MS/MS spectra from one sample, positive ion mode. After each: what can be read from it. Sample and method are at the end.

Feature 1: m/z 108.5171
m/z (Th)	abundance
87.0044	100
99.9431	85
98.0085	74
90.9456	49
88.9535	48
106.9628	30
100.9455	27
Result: Reads as inorganic or metal-containing ion. This scan alone may not settle the call. Estimated probability 0.74. Elutes at 10.0 min.

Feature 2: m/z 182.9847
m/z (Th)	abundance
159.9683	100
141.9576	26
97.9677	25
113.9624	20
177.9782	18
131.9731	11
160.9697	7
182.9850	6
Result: Reads as inorganic or metal-containing ion. Estimated probability 0.80. Elutes at 10.0 min.

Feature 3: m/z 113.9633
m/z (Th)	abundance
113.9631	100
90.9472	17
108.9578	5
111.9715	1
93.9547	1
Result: Reads as inorganic or metal-containing ion. Estimated probability 0.80. Elutes at 10.0 min.

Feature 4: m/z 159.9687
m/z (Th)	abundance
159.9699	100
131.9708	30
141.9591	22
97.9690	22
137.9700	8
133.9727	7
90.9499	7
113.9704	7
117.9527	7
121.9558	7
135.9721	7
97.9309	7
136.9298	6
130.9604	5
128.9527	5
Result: Best ion formula, uncertain: C4H2NO4S+. This scan alone may not settle the call. Elutes at 10.0 min.

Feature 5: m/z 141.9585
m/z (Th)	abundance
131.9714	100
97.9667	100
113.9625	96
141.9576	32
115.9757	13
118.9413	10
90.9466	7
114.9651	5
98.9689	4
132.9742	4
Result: Reads as inorganic or metal-containing ion. Estimated probability 0.80. Elutes at 10.0 min.

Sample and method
Species: Homo sapiens
Mass spectrometer: maXis
Preparation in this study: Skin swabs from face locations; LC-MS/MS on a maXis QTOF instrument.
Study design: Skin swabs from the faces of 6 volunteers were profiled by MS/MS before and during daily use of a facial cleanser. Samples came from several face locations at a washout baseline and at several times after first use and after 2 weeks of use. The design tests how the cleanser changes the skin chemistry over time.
Sample metadata: material: facial skin swab; time: day 14, 24 hours after use; treatment: Colgate facial cleanser
Data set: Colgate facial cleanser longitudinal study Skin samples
Tags: Facial cleanser, skin, temporal
